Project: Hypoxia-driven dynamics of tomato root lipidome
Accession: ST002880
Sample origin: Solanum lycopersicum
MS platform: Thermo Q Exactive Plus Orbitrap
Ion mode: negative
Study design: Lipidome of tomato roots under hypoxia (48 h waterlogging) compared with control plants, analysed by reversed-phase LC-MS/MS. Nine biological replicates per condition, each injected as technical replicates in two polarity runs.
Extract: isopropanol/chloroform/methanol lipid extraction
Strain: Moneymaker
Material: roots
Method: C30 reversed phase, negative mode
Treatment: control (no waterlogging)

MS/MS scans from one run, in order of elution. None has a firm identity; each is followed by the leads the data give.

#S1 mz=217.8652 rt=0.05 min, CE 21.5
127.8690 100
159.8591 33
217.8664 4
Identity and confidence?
Likely inorganic or metal-containing ion.

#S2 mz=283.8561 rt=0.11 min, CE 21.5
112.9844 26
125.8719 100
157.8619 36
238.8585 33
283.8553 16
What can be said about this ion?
Likely inorganic or metal-containing ion.

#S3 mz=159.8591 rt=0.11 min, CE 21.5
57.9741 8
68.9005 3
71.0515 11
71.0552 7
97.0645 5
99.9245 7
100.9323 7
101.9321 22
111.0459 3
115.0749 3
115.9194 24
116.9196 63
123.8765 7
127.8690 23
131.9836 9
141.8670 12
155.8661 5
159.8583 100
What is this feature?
Likely inorganic or metal-containing ion. The spectrum may be mixed.

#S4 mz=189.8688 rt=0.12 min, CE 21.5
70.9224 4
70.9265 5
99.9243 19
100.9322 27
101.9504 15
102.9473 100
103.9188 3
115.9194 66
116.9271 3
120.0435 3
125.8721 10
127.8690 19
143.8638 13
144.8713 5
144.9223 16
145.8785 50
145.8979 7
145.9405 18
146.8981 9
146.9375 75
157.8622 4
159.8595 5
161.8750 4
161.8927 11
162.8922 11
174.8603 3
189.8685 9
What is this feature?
Likely inorganic or metal-containing ion. The spectrum may be mixed.

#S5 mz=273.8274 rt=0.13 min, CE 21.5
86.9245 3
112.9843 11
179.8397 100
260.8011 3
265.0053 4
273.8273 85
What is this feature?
Likely inorganic or metal-containing ion.

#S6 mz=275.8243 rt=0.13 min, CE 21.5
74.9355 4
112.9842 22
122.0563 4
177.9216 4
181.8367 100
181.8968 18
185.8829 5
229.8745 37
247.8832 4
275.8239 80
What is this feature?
Likely inorganic or metal-containing ion.

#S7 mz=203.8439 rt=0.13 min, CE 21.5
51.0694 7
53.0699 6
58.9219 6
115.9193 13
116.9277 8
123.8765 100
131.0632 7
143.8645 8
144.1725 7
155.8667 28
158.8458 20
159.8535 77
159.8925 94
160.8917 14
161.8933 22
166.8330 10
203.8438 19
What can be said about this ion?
Likely inorganic or metal-containing ion.

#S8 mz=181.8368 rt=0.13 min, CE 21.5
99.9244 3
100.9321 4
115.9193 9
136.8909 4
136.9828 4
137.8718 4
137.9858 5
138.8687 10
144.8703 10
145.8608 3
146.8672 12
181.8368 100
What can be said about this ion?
Likely inorganic or metal-containing ion.

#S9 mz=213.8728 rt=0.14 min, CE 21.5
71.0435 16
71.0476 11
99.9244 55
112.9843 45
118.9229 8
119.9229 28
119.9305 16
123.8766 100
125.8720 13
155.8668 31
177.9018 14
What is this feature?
Likely inorganic or metal-containing ion.

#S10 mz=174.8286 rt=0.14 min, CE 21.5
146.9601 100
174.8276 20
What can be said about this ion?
Likely inorganic or metal-containing ion. The spectrum may be mixed.

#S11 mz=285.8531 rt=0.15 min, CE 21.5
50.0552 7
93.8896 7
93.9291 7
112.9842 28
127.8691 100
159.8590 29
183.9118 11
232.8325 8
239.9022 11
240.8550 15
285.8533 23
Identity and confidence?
Likely inorganic or metal-containing ion.

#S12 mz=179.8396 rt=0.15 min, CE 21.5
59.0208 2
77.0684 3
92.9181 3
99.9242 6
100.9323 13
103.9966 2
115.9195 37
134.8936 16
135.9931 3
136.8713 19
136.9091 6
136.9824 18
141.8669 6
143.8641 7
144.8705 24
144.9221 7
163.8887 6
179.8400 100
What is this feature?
Likely inorganic or metal-containing ion. The spectrum may be mixed.

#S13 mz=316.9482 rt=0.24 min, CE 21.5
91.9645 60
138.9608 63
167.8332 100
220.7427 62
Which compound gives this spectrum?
Likely inorganic or metal-containing ion.

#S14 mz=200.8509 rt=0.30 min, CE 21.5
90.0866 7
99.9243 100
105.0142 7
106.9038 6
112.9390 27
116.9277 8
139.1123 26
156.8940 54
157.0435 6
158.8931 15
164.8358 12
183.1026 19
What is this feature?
Likely inorganic or metal-containing ion. The spectrum may be mixed.

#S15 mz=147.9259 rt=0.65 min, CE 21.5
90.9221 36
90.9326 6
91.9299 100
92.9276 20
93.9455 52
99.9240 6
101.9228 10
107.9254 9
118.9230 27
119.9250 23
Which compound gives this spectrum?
Likely inorganic or metal-containing ion. The spectrum may be mixed.

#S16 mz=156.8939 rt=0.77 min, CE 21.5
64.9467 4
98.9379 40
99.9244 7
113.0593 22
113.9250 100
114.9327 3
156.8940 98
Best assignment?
Likely inorganic or metal-containing ion. The spectrum may be mixed.
